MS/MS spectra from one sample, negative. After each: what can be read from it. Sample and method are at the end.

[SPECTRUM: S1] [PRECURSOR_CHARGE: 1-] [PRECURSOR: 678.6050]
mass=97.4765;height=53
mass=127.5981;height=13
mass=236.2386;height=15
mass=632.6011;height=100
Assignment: The ion is C42H80NO5-. A better scan would help confirm this. Retention time: 12.5 min. Collision energy 25.

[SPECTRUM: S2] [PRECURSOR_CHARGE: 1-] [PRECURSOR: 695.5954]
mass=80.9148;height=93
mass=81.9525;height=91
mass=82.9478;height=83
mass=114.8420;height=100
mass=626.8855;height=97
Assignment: Likely inorganic or metal-containing ion. Retention time: 12.5 min. Collision energy 25.

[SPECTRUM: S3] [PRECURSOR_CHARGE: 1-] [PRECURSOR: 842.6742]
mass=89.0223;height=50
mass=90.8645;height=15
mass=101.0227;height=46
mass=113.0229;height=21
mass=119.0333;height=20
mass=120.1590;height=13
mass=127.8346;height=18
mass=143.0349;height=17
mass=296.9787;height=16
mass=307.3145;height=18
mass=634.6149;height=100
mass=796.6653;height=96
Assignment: The ion is C48H92NO10-. Retention time: 12.5 min. Collision energy 25.

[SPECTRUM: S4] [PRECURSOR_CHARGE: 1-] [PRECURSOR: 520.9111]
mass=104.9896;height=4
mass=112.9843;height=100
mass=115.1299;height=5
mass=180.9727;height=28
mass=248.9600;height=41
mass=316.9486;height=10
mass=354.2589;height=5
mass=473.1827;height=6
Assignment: Likely inorganic or metal-containing ion. Retention time: 12.5 min. Collision energy 25.

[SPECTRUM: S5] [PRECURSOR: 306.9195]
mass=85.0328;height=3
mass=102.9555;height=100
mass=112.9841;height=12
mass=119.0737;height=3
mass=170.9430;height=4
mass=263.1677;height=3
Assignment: Reads as salt cluster ion (C4H4O8ClNa4-). Retention time: 12.5 min. Collision energy 25.

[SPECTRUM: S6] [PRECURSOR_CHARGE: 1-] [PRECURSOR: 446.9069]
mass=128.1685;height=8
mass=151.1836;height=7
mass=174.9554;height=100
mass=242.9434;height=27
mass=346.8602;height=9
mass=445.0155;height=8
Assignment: Likely inorganic or metal-containing ion. Retention time: 12.5 min. Collision energy 25.

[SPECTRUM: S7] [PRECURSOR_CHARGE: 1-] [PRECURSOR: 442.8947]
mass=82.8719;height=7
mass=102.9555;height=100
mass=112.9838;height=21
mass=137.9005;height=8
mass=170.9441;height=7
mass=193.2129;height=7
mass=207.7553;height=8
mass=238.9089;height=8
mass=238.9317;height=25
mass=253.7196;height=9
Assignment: Likely inorganic or metal-containing ion. Retention time: 12.5 min. Collision energy 25.

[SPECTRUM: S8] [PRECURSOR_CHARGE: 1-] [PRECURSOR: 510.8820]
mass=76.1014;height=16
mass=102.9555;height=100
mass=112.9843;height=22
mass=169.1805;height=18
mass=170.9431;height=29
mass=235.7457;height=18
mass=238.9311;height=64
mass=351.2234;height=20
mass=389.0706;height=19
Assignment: Likely inorganic or metal-containing ion. Retention time: 12.5 min. Collision energy 25.

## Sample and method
Species: Homo sapiens
MS platform: Thermo Q Exactive Orbitrap
This injection: a blank or control run
Material: renal cancer cells
Medium: DMEM with 10% fetal bovine serum
Genotype: control shRNA (shNC)
Method: negative ion mode
Extract: methanol-chloroform lipid extraction
Strain: RCC4
Title: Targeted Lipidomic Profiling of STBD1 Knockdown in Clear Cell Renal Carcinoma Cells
